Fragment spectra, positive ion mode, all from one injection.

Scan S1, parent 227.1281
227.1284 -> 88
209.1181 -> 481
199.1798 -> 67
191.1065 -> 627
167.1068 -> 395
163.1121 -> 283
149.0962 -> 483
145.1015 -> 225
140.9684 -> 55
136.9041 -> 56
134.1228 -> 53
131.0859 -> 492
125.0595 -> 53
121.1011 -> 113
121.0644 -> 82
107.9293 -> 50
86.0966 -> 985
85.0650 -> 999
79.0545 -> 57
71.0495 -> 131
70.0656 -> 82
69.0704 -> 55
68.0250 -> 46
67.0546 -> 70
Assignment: Precursor loses H2O to 209.1181, 2 H2O to 191.1065, C2H4O2 to 167.1068, CH2O2 + H2O to 163.1121. Fragments with one fitting formula: 163.1121 C11H15O+, 149.0962 C10H13O+, 125.0595 C7H9O2+, 121.1011 C9H13+, 86.0966 C5H12N+, 85.0650 C5H9O+, 79.0545 C6H7+, 71.0495 C4H7O+, 70.0656 C4H8N+, 69.0704 C5H9+, 67.0546 C5H7+. Often a marker: 86.0966 (leucine or isoleucine immonium); isomers are possible. tR 130 s.

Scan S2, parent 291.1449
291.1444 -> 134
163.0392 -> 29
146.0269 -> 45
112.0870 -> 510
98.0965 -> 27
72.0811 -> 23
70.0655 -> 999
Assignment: Best ion formula, uncertain: C14H19N4O3+. This scan alone may not settle the call. Estimated probability 0.70. tR 141 s.
Assigned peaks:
- 291.1444 = C14H19N4O3+ precursor
- 112.0870 = C5H10N3+
- 70.0655 = C4H8N+

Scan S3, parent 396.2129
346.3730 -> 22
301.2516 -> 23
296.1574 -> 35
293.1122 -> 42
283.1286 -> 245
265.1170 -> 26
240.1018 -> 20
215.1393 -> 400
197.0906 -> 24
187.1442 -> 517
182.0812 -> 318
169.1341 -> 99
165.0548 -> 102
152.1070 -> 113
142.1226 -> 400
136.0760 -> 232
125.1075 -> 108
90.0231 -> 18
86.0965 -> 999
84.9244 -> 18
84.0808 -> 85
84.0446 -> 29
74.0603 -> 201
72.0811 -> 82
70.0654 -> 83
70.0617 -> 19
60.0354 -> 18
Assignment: Likely formula C19H29N3O6 ([M+H]+, ion C19H30N3O6+). Class: Polypeptides. Estimated probability 0.94. tR 138 s.
Ranked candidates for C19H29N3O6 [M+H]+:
- Thr-Leu-Tyr, CC(C)CC(NC(=O)C(N)C(C)O)C(=O)NC(Cc1ccc(O)cc1)C(=O)O: 27%
- Thr-Ile-Tyr, CCC(C)C(NC(=O)C(N)C(C)O)C(=O)NC(Cc1ccc(O)cc1)C(=O)O: 11%
- none of these: 62%
Assigned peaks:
- 293.1122 = C14H17N2O5+
- 283.1286 = C13H19N2O5+
- 215.1393 = C10H19N2O3+
- 187.1442 = C9H19N2O2+
- 182.0812 = C9H12NO3+
- 169.1341 = C9H17N2O+
- 165.0548 = C9H9O3+
- 152.1070 = C9H14NO+
- 142.1226 = C8H16NO+
- 136.0760 = C8H10NO+
- 125.1075 = C7H13N2+
- 86.0965 = C5H12N+
- 84.0808 = C5H10N+
- 74.0603 = C3H8NO+
- 72.0811 = C4H10N+
- 70.0654 = C4H8N+

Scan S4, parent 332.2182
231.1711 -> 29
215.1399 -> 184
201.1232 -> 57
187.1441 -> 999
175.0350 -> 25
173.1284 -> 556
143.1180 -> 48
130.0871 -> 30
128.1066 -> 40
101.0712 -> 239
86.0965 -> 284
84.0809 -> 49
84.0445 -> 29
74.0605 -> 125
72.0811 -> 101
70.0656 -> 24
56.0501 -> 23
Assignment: Likely formula C15H29N3O5 ([M+H]+, ion C15H30N3O5+). Estimated probability 0.96. tR 125 s.
Ranked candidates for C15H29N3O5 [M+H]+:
- Thr-Val-Leu, CC(C)CC(NC(=O)C(NC(=O)C(N)C(C)O)C(C)C)C(=O)O: 20%
- Thr-Val-Ile, CCC(C)C(NC(=O)C(NC(=O)C(N)C(C)O)C(C)C)C(=O)O: 14%
- none of these: 66%
Assigned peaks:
- 215.1399 = C10H19N2O3+
- 201.1232 = C9H17N2O3+
- 187.1441 = C9H19N2O2+
- 173.1284 = C8H17N2O2+
- 143.1180 = C7H15N2O+
- 128.1066 = C7H14NO+
- 101.0712 = C4H9N2O+
- 86.0965 = C5H12N+
- 84.0809 = C5H10N+
- 74.0605 = C3H8NO+
- 72.0811 = C4H10N+

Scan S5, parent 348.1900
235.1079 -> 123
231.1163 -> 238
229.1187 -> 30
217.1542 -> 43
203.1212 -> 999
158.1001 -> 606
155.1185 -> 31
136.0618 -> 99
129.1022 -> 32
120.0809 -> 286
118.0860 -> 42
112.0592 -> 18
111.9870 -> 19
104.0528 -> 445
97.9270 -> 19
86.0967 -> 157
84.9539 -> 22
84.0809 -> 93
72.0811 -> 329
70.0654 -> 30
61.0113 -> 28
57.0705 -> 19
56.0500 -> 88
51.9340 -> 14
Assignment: Best ion formula, uncertain: C18H26N3O4+. This ion alone may not settle the call. Some main peaks are unassigned, so the spectrum may be mixed. tR 139 s.

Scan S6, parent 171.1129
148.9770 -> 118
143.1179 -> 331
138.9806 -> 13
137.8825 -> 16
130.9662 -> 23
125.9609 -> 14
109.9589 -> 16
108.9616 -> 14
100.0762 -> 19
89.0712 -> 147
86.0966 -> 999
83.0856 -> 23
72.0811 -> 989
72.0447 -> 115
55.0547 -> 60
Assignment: Likely formula C8H14N2O2 ([M+H]+, ion C8H15N2O2+). Estimated probability 0.72. tR 127 s.
Ranked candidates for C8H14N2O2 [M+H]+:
- 2-methyl-5-propan-2-yl-2,5-dihydropyrazine-3,6-diol, CC1N=C(O)C(C(C)C)N=C1O: 6%
- 3-(2-methylpropyl)piperazine-2,5-dione, CC(C)CC1NC(=O)CNC1=O: 4%
- none of these: 90%
Assigned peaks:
- 143.1179 = C7H15N2O+
- 89.0712 = C3H9N2O+
- 86.0966 = C5H12N+
- 72.0811 = C4H10N+
- 72.0447 = C3H6NO+
- 55.0547 = C4H7+

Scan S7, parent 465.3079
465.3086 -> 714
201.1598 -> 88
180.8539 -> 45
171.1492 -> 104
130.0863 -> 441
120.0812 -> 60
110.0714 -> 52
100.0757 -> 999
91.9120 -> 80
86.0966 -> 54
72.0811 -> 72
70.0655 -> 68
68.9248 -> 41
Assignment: Best ion formula, uncertain: C24H41N4O5+. Estimated probability 0.76. tR 127 s.
Assigned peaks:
- 465.3086 = C24H41N4O5+ precursor
- 201.1598 = C10H21N2O2+
- 171.1492 = C9H19N2O+
- 130.0863 = C6H12NO2+
- 120.0812 = C8H10N+
- 110.0714 = C5H8N3+
- 100.0757 = C5H10NO+
- 86.0966 = C5H12N+
- 72.0811 = C4H10N+
- 70.0655 = C4H8N+

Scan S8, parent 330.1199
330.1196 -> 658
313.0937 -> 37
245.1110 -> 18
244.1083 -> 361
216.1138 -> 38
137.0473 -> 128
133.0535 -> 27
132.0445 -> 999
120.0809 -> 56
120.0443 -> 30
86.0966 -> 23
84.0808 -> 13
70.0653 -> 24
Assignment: Fragments with one fitting formula: 120.0809 C8H10N+. tR 131 s.

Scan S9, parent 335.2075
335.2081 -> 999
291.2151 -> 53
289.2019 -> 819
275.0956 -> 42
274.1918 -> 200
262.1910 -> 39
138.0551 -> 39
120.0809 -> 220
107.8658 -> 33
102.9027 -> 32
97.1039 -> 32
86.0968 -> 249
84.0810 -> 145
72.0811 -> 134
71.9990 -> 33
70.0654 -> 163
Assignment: Formula candidates: C17H27N4O3+ (score 0.90, explains 81%). If right, neutral C17H26N4O3, [M+H]+. Assuming C17H27N4O3+: peaks explained: 289.2019 C16H25N4O+, 274.1918 C16H24N3O+, 262.1910 C15H24N3O+, 138.0551 C7H8NO2+, 120.0809 C8H10N+, 86.0968 C5H12N+, 84.0810 C5H10N+, 72.0811 C4H10N+, 70.0654 C4H8N+. Precursor loses CH2O2 to 289.2019. tR 140 s.

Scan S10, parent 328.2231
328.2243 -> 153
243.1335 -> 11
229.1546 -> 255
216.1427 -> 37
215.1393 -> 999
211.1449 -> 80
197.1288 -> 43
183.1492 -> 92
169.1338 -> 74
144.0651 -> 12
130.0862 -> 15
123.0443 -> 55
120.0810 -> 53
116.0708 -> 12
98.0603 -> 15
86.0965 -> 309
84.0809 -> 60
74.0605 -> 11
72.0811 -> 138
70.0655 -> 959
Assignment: [M+H]+ of C16H29N3O4; a weak lead is CCC(C)C(NC(=O)C1CCCN1C(=O)C(N)C(C)C)C(=O)O or something close to it. Class: Carboxylic acids and derivatives. Estimated probability 0.52. tR 135 s.
Ranked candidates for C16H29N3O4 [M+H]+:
- Ile-Pro-Val, CCC(C)C(N)C(=O)N1CCCC1C(=O)NC(C(=O)O)C(C)C: 28%
- Leu-Pro-Val, CC(C)CC(N)C(=O)N1CCCC1C(=O)NC(C(=O)O)C(C)C: 10%
- CCC(C)C(NC(=O)C1CCCN1C(=O)C(N)C(C)C)C(=O)O: 3%
- none of these: 59%
Assigned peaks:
- 328.2243 = C16H30N3O4+ precursor
- 229.1546 = C11H21N2O3+
- 215.1393 = C10H19N2O3+
- 211.1449 = C11H19N2O2+
- 197.1288 = C10H17N2O2+
- 183.1492 = C10H19N2O+
- 169.1338 = C9H17N2O+
- 123.0443 = C7H7O2+
- 120.0810 = C8H10N+
- 86.0965 = C5H12N+
- 84.0809 = C5H10N+
- 72.0811 = C4H10N+
- 70.0655 = C4H8N+

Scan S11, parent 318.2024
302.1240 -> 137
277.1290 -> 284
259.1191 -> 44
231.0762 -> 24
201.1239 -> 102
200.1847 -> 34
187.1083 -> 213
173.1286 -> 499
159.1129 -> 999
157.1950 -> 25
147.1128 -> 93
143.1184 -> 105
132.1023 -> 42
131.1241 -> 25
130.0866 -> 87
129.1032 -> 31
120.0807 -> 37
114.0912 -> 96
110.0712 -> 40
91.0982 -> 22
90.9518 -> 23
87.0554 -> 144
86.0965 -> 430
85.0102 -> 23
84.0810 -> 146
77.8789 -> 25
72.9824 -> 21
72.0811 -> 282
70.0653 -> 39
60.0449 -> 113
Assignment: [M+H]+ of C14H27N3O5; a weak lead is Ser-Val-Leu, CC(C)CC(NC(=O)C(NC(=O)C(N)CO)C(C)C)C(=O)O or something close to it. Class: Carboxylic acids and derivatives. Estimated probability 0.51. tR 126 s.
Ranked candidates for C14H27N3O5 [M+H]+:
- Ser-Val-Ile, CCC(C)C(NC(=O)C(NC(=O)C(N)CO)C(C)C)C(=O)O: 20%
- Ser-Val-Leu, CC(C)CC(NC(=O)C(NC(=O)C(N)CO)C(C)C)C(=O)O: 15%
- Ser-Leu-Val, CC(C)CC(NC(=O)C(N)CO)C(=O)NC(C(=O)O)C(C)C: 7%
- none of these: 58%
Assigned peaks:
- 201.1239 = C9H17N2O3+
- 187.1083 = C8H15N2O3+
- 173.1286 = C8H17N2O2+
- 159.1129 = C7H15N2O2+
- 147.1128 = C6H15N2O2+
- 143.1184 = C7H15N2O+
- 132.1023 = C6H14NO2+
- 130.0866 = C6H12NO2+
- 114.0912 = C6H12NO+
- 87.0554 = C3H7N2O+
- 86.0965 = C5H12N+
- 84.0810 = C5H10N+
- 72.0811 = C4H10N+
- 60.0449 = C2H6NO+

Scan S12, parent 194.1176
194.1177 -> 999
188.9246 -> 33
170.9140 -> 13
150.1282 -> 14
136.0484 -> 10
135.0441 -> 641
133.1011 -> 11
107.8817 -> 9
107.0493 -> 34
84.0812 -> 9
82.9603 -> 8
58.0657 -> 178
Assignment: Tentatively (4-carboxyphenyl)methyl-trimethylazanium, C[N+](C)(C)Cc1ccc(C(=O)O)cc1 (C11H16NO2, [M]+). Estimated probability 0.57. tR 129 s.
Ranked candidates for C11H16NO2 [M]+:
- (4-carboxyphenyl)methyl-trimethylazanium, C[N+](C)(C)Cc1ccc(C(=O)O)cc1: 57%
- (3-carboxyphenyl)methyl-trimethylazanium, C[N+](C)(C)Cc1cccc(C(=O)O)c1: 6%
- none of these: 37%
Assigned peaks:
- 194.1177 = C11H16NO2+ precursor
- 135.0441 = C8H7O2+
- 107.0493 = C7H7O+
- 58.0657 = C3H8N+

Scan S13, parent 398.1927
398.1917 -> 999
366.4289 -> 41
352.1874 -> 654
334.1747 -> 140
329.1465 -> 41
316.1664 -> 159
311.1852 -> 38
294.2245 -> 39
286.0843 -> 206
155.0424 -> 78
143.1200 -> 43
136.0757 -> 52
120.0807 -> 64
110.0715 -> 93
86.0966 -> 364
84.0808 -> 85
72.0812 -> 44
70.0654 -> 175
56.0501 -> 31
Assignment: Formula candidates: C18H28N3O7+ (score 0.25, explains 90%). Precursor loses CH2O2 to 352.1874. Fragments with one fitting formula: 136.0757 C8H10NO+, 120.0807 C8H10N+, 86.0966 C5H12N+, 84.0808 C5H10N+, 72.0812 C4H10N+, 70.0654 C4H8N+. Often a marker: 86.0966 (leucine or isoleucine immonium), 70.0654 (proline immonium); isomers are possible. tR 136 s.

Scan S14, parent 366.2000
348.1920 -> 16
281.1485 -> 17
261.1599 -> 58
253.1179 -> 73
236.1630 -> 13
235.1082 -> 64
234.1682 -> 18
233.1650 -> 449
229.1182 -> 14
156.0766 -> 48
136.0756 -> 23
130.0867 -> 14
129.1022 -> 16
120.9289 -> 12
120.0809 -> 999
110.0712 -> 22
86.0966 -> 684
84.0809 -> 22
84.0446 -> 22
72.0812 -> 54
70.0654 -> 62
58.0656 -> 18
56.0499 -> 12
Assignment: [M+H]+ of C18H27N3O5; a weak lead is Phe-Leu-Ser, CC(C)CC(NC(=O)C(N)Cc1ccccc1)C(=O)NC(CO)C(=O)O or something close to it. Class: Polypeptides. Estimated probability 0.53. tR 138 s.
Ranked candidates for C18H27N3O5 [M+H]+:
- Phe-Ile-Ser, CCC(C)C(NC(=O)C(N)Cc1ccccc1)C(=O)NC(CO)C(=O)O: 17%
- Phe-Leu-Ser, CC(C)CC(NC(=O)C(N)Cc1ccccc1)C(=O)NC(CO)C(=O)O: 17%
- Leu-Phe-Ser, CC(C)CC(N)C(=O)NC(Cc1ccccc1)C(=O)NC(CO)C(=O)O: 3%
- none of these: 63%
Assigned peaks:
- 261.1599 = C15H21N2O2+
- 253.1179 = C12H17N2O4+
- 235.1082 = C12H15N2O3+
- 233.1650 = C14H21N2O+
- 156.0766 = C6H10N3O2+
- 120.0809 = C8H10N+
- 86.0966 = C5H12N+
- 72.0812 = C4H10N+
- 70.0654 = C4H8N+

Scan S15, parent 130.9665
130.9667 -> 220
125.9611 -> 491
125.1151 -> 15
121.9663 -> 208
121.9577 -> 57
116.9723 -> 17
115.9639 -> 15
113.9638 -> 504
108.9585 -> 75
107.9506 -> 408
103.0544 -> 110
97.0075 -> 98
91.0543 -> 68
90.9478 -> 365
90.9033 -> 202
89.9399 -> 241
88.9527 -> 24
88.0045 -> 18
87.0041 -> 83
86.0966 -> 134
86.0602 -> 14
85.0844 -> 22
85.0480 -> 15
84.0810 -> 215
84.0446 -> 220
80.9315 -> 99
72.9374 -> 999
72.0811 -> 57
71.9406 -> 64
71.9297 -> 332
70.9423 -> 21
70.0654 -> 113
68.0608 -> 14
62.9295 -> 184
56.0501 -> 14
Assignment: Reads as inorganic or metal-containing ion. Estimated probability 0.80. tR 145 s.

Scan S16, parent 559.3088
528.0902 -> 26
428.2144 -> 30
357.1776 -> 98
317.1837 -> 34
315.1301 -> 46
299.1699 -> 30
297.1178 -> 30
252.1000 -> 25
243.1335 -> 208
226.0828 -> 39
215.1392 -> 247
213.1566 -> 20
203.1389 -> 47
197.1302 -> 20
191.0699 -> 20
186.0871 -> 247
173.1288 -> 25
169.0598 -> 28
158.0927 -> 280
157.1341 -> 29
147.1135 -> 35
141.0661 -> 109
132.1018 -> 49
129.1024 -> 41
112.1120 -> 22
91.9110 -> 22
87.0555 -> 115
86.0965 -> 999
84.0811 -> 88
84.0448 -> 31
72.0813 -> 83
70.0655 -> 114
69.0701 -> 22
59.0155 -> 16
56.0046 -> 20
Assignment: Likely formula C24H42N6O9 ([M+H]+, ion C24H43N6O9+). Estimated probability 0.74. tR 141 s.
Assigned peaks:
- 357.1776 = C15H25N4O6+
- 315.1301 = C12H19N4O6+
- 243.1335 = C11H19N2O4+
- 215.1392 = C10H19N2O3+
- 203.1389 = C9H19N2O3+
- 186.0871 = C7H12N3O3+
- 158.0927 = C6H12N3O2+
- 141.0661 = C6H9N2O2+
- 132.1018 = C6H14NO2+
- 129.1024 = C6H13N2O+
- 87.0555 = C3H7N2O+
- 86.0965 = C5H12N+
- 84.0811 = C5H10N+
- 72.0813 = C4H10N+
- 70.0655 = C4H8N+

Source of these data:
Source: Mus musculus
Mass spectrometer: Q Exactive
Sample metadata: latitude and longitude as deposited: 40.10 N, 107.25 W; time: day -1; setting: chronic disruption of rhythms; treatment: heat-killed Mycobacterium vaccae immunization (vs vehicle); strain: C57BL/6N; method: C18 reverse phase, positive mode, Q Exactive; social defeat: SD; material: feces
Dataset: ONR Primary - Stool
